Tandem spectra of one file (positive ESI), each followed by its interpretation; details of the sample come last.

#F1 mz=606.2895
+++ (over 50%): [267.1724 [C19H23O+], 295.1687 [C20H23O2+], 313.1744, 475.2308 [C26H35O8+]]
++ (10 to 50%): [161.0955 [C11H13O+], 171.1179 [C13H15+], 173.0947 [C12H13O+], 207.0979, 211.1426, 239.1422 [C17H19O+], 249.1631 [C19H21+], 311.1647 [C20H23O3+], 355.1898 [C22H27O4+], 373.2020]
Call: Ion formula probably C31H44NO11+. Another ion of the same compound would help confirm this. Retention 349 s.

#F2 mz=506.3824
+++ (over 50%): [471.3436 [C30H47O4+ (H2O + NH3 lost)], 489.3586 [C30H49O5+ (NH3 lost)]]
++ (10 to 50%): [189.1645, 207.1739 [C14H23O+], 329.2456 [C22H33O2+], 395.2924 [C27H39O2+], 413.3067 [C27H41O3+ (C3H11NO2 lost)], 435.3263 [C30H43O2+ (H9NO3 lost)], 437.3394, 453.3335 [C30H45O3+ (2 H2O + NH3 lost)], 455.3496, 472.3471, 490.3593, 506.3795 [C30H52NO5+ (precursor)]]
Call: Ion formula probably C30H52NO5+. Retention 353 s.

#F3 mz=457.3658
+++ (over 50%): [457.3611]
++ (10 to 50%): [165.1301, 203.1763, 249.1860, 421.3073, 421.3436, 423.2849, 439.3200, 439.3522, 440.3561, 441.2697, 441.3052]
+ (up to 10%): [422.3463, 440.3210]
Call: Ion formula probably C30H49O3+. Retention 342 s.

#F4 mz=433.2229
+++ (over 50%): [313.1790 [C20H25O3+], 373.2015 [C22H29O5+ (C2H4O2 lost)], 433.2232 [C24H33O7+ (precursor)]]
++ (10 to 50%): [121.1025, 149.0956 [C10H13O+], 161.0970 [C11H13O+], 189.1283 [C13H17O+], 217.1219 [C14H17O2+], 227.1416 [C16H19O+], 267.1750 [C19H23O+], 277.1440 [C16H21O4+], 285.1837 [C19H25O2+], 295.1676 [C20H23O2+], 331.1897 [C20H27O4+]]
Call: Likely formula C24H32O7 ([M+H]+, ion C24H33O7+). Retention 360 s.

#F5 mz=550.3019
+++ (over 50%): [433.2231 [C24H33O7+]]
++ (10 to 50%): [187.1116 [C13H15O+], 229.1583 [C16H21O+], 267.1737 [C19H23O+], 285.1842 [C19H25O2+], 295.1684 [C20H23O2+], 313.1786 [C20H25O3+], 373.2006 [C22H29O5+], 434.2259, 473.2545 [C27H37O7+ (C2H7NO2 lost)]]
+ (up to 10%): [149.0963 [C10H13O+], 225.1263 [C16H17O+], 227.1423 [C16H19O+], 331.1901 [C20H27O4+]]
Call: [M+NH4]+ of C29H40O9; a weak lead is CC=C(C)C(=O)OC1C(C)=CC23OC2(CC(C)C3OC(C)=O)C(=O)C(C)C(OC(C)=O)C2C(C1O)C2(C)C or something close to it. Class: Prenol lipids. Retention 357 s.

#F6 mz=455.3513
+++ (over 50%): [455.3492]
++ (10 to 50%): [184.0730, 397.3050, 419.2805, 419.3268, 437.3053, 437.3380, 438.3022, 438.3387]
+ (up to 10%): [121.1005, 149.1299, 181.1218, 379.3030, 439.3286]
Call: Ion formula probably C30H47O3+. Retention 344 s.

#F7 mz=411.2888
+++ (over 50%): [411.2890 [C27H39O3+ (precursor)]]
++ (10 to 50%): [191.1074 [C12H15O2+], 205.1579 [C14H21O+]]
+ (up to 10%): [121.0989, 163.1177, 187.1465 [C14H19+], 193.1304, 206.1623, 207.1388 [C13H19O2+], 209.1161 [C12H17O3+], 375.2481, 375.2945, 393.2672, 394.2955]
Call: Ion formula probably C27H39O3+. This spectrum alone may not be enough to confirm it. Retention 362 s.

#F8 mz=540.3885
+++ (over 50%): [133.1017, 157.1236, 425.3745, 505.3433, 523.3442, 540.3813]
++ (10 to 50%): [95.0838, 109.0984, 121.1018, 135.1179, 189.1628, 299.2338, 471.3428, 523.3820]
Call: Fragments with one fitting formula: 157.1236 C9H17O2+. Retention 344 s.

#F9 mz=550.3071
+++ (over 50%): [433.2247]
++ (10 to 50%): [285.1846 [C19H25O2+], 313.1794 [C20H25O3+], 373.2004 [C22H29O5+], 434.2251]
+ (up to 10%): [149.0959 [C10H13O+], 187.1121 [C13H15O+], 189.1274, 225.1265, 229.1580 [C16H21O+], 267.1736 [C19H23O+], 295.1692 [C20H23O2+], 331.1892 [C20H27O4+], 473.2533 [C27H37O7+ (C2H7NO2 lost)]]
Call: Composition C29H44NO9+; not identified further. Class: Prenol lipids. A better scan would help confirm this. Retention 363 s.

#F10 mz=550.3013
+++ (over 50%): [473.2529 [C27H37O7+ (C2H7NO2 lost)]]
++ (10 to 50%): [83.0496 [C5H7O+], 161.0957 [C11H13O+], 257.1883 [C18H25O+], 267.1720 [C19H23O+], 285.1825 [C19H25O2+], 295.1700 [C20H23O2+], 313.1776 [C20H25O3+], 331.1894 [C20H27O4+], 373.2023 [C22H29O5+], 433.2204 [C24H33O7+], 474.2531 [C26H36NO7+ (C3H8O2 lost)], 515.2982, 515.3099]
Call: [M+NH4]+ of C29H40O9; a weak lead is CC=C(C)C(=O)OC1C(C)=CC23OC2(CC(C)C3OC(C)=O)C(=O)C(C)C(OC(C)=O)C2C(C1O)C2(C)C or something close to it. Retention 354 s.

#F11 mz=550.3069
+++ (over 50%): [433.2240]
++ (10 to 50%): [313.1797 [C20H25O3+], 373.2007 [C22H29O5+], 434.2248]
+ (up to 10%): [149.0958, 187.1114 [C13H15O+], 189.1272, 229.1586 [C16H21O+], 267.1732 [C19H23O+], 277.1519, 285.1839 [C19H25O2+], 295.1680 [C20H23O2+], 331.1896 [C20H27O4+], 473.2518 [C27H37O7+ (C2H7NO2 lost)]]
Call: Composition C29H44NO9+; not identified further. Class: Prenol lipids. A better scan would help confirm this. Retention 364 s.

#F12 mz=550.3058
+++ (over 50%): [433.2232 [C24H33O7+]]
++ (10 to 50%): [187.1117 [C13H15O+], 267.1728 [C19H23O+], 285.1839 [C19H25O2+], 313.1793 [C20H25O3+], 373.2001 [C22H29O5+], 434.2253]
+ (up to 10%): [149.0958 [C10H13O+], 189.1270, 225.1259, 229.1585 [C16H21O+], 295.1685 [C20H23O2+], 331.1895 [C20H27O4+], 473.2513 [C27H37O7+ (C2H7NO2 lost)]]
Call: Likely formula C29H40O9 ([M+NH4]+, ion C29H44NO9+). Class: Prenol lipids. A better scan would help confirm this. Retention 365 s.

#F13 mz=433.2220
+++ (over 50%): [313.1782 [C20H25O3+], 373.1990 [C22H29O5+ (C2H4O2 lost)], 433.2203 [C24H33O7+ (precursor)]]
++ (10 to 50%): [121.1006, 149.0971 [C10H13O+], 189.1286 [C13H17O+], 217.1225 [C14H17O2+], 227.1418 [C16H19O+], 267.1725 [C19H23O+], 277.1489, 285.1841 [C19H25O2+], 295.1692 [C20H23O2+], 331.1896 [C20H27O4+], 417.2993]
Call: Likely formula C24H32O7 ([M+H]+, ion C24H33O7+). Retention 358 s.

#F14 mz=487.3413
+++ (over 50%): [469.3285 [C30H45O4+ (H2O lost)], 487.3393 [C30H47O5+ (precursor)]]
++ (10 to 50%): [435.3257, 451.3221 [C30H43O3+ (2 H2O lost)], 452.3101, 453.2962 [C29H41O4+ (CH6O lost)], 453.3330, 470.2973, 470.3314, 471.3081 [C29H43O5+ (CH4 lost)], 471.3471]
+ (up to 10%): [109.1009 [C8H13+], 411.3008, 433.3018]
Call: Ion formula probably C30H47O5+. Retention 353 s.

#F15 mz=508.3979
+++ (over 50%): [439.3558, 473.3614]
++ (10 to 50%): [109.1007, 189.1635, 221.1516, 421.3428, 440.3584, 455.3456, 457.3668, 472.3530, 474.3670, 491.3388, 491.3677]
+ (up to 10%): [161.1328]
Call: Likely formula C30H50O5 ([M+NH4]+, ion C30H54NO5+). Retention 367 s.

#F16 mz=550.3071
+++ (over 50%): [433.2246]
++ (10 to 50%): [285.1844 [C19H25O2+], 313.1793 [C20H25O3+], 373.2000 [C22H29O5+], 434.2255]
+ (up to 10%): [149.0960 [C10H13O+], 187.1118 [C13H15O+], 189.1270, 229.1581 [C16H21O+], 267.1738 [C19H23O+], 277.1512, 295.1685 [C20H23O2+], 331.1897 [C20H27O4+], 473.2523 [C27H37O7+ (C2H7NO2 lost)]]
Call: Composition C29H44NO9+; not identified further. Class: Prenol lipids. A better scan would help confirm this. Retention 363 s.

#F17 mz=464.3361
+++ (over 50%): [429.2972 [C27H41O4+ (H2O + NH3 lost)], 447.3119 [C27H43O5+ (NH3 lost)]]
++ (10 to 50%): [184.0723, 383.2904 [C26H39O2+ (CH7NO3 lost)], 401.3038 [C26H41O3+ (CH5NO2 lost)], 411.2898 [C27H39O3+ (2 H2O + NH3 lost)], 411.3291, 430.3053, 430.3192, 448.3111, 464.3348 [C27H46NO5+ (precursor)]]
+ (up to 10%): [402.3087, 428.2910, 446.3320]
Call: Likely formula C27H42O5 ([M+NH4]+, ion C27H46NO5+). Retention 356 s.

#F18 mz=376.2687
+++ (over 50%): [121.1007, 167.1070 [C10H15O2+], 291.2307]
++ (10 to 50%): [79.0550 [C6H7+], 81.0702 [C6H9+], 91.0542 [C7H7+], 93.0711 [C7H9+], 95.0855 [C7H11+], 109.1004 [C8H13+], 119.0844 [C9H11+], 137.0962 [C9H13O+], 139.1119 [C9H15O+], 147.1166 [C11H15+], 149.0968 [C10H13O+]]
Call: Ion formula probably C19H38NO6+. Retention 350 s.

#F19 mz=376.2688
+++ (over 50%): [203.1273 [C10H19O4+], 359.2425 [C19H35O6+ (NH3 lost)]]
++ (10 to 50%): [125.0965 [C8H13O+], 153.0916 [C9H13O2+], 171.0999 [C9H15O3+], 185.1164 [C10H17O3+], 189.1138, 217.1400, 341.2308 [C19H33O5+ (H2O + NH3 lost)], 359.2903]
+ (up to 10%): [97.1015 [C7H13+], 204.1304, 309.2003, 360.2450]
Call: Ion formula probably C19H38NO6+. Retention 333 s.

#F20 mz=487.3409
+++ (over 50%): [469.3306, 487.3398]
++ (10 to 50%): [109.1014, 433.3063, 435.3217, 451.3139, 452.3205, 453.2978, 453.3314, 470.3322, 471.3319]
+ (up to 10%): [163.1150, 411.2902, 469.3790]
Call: Composition C30H47O5+; not identified further. Retention 359 s.

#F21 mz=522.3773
+++ (over 50%): [469.3280 [C30H45O4+ (2 H2O + NH3 lost)], 487.3399 [C30H47O5+ (H2O + NH3 lost)]]
++ (10 to 50%): [109.1010 [C8H13+], 177.1638 [C13H21+], 319.2259 [C20H31O3+], 451.3110, 453.3314, 471.3445, 488.3430, 504.3381, 505.3430, 522.3718 [C30H52NO6+ (precursor)]]
+ (up to 10%): [175.1487 [C13H19+], 435.3194]
Call: Likely formula C30H48O6 ([M+NH4]+, ion C30H52NO6+). Retention 356 s.

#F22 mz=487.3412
+++ (over 50%): [469.3298 [C30H45O4+ (H2O lost)], 487.3400 [C30H47O5+ (precursor)]]
++ (10 to 50%): [435.3240, 451.3164 [C30H43O3+ (2 H2O lost)], 453.2973 [C29H41O4+ (CH6O lost)], 453.3355, 470.3311, 471.3114 [C29H43O5+ (CH4 lost)], 471.3437]
+ (up to 10%): [121.1001, 191.1409 [C13H19O+], 423.3230 [C29H43O2+ (CH2O2 + H2O lost)], 451.2734, 452.3091]
Call: Likely formula C30H46O5 ([M+H]+, ion C30H47O5+). A better scan would help confirm this. Retention 334 s.
Structure candidates for C30H46O5 [M+H]+, most likely first: Cimigenol-3-one, CC1CC2OC3(OC2C(C)(C)O)C1C1(C)CCC24CC25CCC(=O)C(C)(C)C5CCC4C1(C)C3O: 8%; CC1CC2OC3(OC2C(C)(C)O)C1C1(C)CCC24CC25CCC(O)C(C)(C)C5CC=C4C1(C)C3O: 3%; something else: 89%

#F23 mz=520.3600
+++ (over 50%): [467.3106 [C30H43O4+ (2 H2O + NH3 lost)], 469.3284, 485.3215 [C30H45O5+ (H2O + NH3 lost)], 503.3380 [C30H47O6+ (NH3 lost)]]
++ (10 to 50%): [109.1011 [C8H13+], 133.1007 [C10H13+], 449.3047 [C30H41O3+ (H9NO3 lost)], 451.3217, 457.3268 [C29H45O4+ (CH5NO2 lost)], 484.3044, 485.2778, 486.3294, 502.3297, 520.3622 [C30H50NO6+ (precursor)]]
Call: Ion formula probably C30H50NO6+. Another ion of the same compound would help confirm this. Retention 337 s.

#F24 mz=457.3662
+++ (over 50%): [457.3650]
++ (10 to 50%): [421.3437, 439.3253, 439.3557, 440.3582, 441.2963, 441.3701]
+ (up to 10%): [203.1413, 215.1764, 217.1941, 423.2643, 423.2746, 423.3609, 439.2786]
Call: Composition C30H49O3+; not identified further. Retention 366 s.

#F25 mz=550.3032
+++ (over 50%): [433.2234 [C24H33O7+]]
++ (10 to 50%): [285.1838 [C19H25O2+], 313.1782 [C20H25O3+], 373.1993 [C22H29O5+], 434.2251]
+ (up to 10%): [149.0954 [C10H13O+], 187.1120 [C13H15O+], 189.1271, 229.1582 [C16H21O+], 267.1736 [C19H23O+], 277.1510, 295.1680 [C20H23O2+], 331.1893 [C20H27O4+], 473.2517 [C27H37O7+ (C2H7NO2 lost)]]
Call: [M+NH4]+ of C29H40O9; a weak lead is CC=C(C)C(=O)OC1C(C)=CC23OC2(CC(C)C3OC(C)=O)C(=O)C(C)C(OC(C)=O)C2C(C1O)C2(C)C or something close to it. Class: Prenol lipids. Retention 358 s.

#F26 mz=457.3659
+++ (over 50%): [457.3669 [C30H49O3+ (precursor)]]
++ (10 to 50%): [165.1268 [C11H17O+], 201.1637 [C15H21+], 249.1862 [C16H25O2+], 403.3349 [C30H43+ (3 H2O lost)], 421.3439 [C30H45O+ (2 H2O lost)], 422.3472, 439.3541 [C30H47O2+ (H2O lost)]]
+ (up to 10%): [153.1270 [C10H17O+], 203.1804, 269.2209, 305.2434 [C20H33O2+], 440.3565, 441.2886]
Call: Likely formula C30H48O3 ([M+H]+, ion C30H49O3+). Retention 333 s.

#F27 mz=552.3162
+++ (over 50%): [433.2205 [C24H33O7+], 475.2653 [C27H39O7+ (C2H7NO2 lost)]]
++ (10 to 50%): [225.1282 [C16H17O+], 257.1900 [C18H25O+], 267.1727 [C19H23O+], 285.1834 [C19H25O2+], 295.1661 [C20H23O2+], 313.1785 [C20H25O3+], 331.1902 [C20H27O4+], 339.2515 [C20H35O4+], 457.3647, 476.2673, 517.3212, 517.3775]
Call: Ion formula probably C29H46NO9+. Retention 347 s.
Structure candidates for C29H42O9 [M+NH4]+, most likely first: Ajugamarin F4, CCC(C)C(=O)OC(CC1(C)C(C)CC(OC(C)=O)C2(COC(C)=O)C1CCCC21CO1)C1=CC(=O)OC1: 38%; something else: 62%

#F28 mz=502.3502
+++ (over 50%): [467.3136 [C30H43O4+ (H2O + NH3 lost)], 485.3233 [C30H45O5+ (NH3 lost)]]
++ (10 to 50%): [449.3085 [C30H41O3+ (2 H2O + NH3 lost)], 468.3166, 484.3155, 485.4006, 486.3243]
+ (up to 10%): [109.1003 [C8H13+], 407.3699, 425.3632, 439.3172 [C29H43O3+ (CH5NO2 lost)], 442.3981, 466.3009, 486.2866]
Call: Likely formula C30H44O5 ([M+NH4]+, ion C30H48NO5+). Retention 371 s.

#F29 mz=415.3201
+++ (over 50%): [397.3079 [C27H41O2+ (H2O lost)], 415.3191 [C27H43O3+ (precursor)]]
++ (10 to 50%): [207.1373 [C13H19O2+], 379.2988 [C27H39O+ (2 H2O lost)], 398.3143]
+ (up to 10%): [111.0797 [C7H11O+], 119.0857 [C9H11+], 123.0812 [C8H11O+], 163.1473, 189.1612, 191.1794, 287.2363 [C20H31O+], 305.2477 [C20H33O2+], 380.2950]
Call: Ion formula probably C27H43O3+. Retention 348 s.

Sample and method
Source given for the study: eudicotyledons
Mass spectrometer: Maxis II q-TOF
Preparation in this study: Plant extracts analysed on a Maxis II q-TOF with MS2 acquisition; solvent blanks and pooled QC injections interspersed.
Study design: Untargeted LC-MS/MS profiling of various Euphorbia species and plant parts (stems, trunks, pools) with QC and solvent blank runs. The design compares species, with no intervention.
Study: Various plant parts
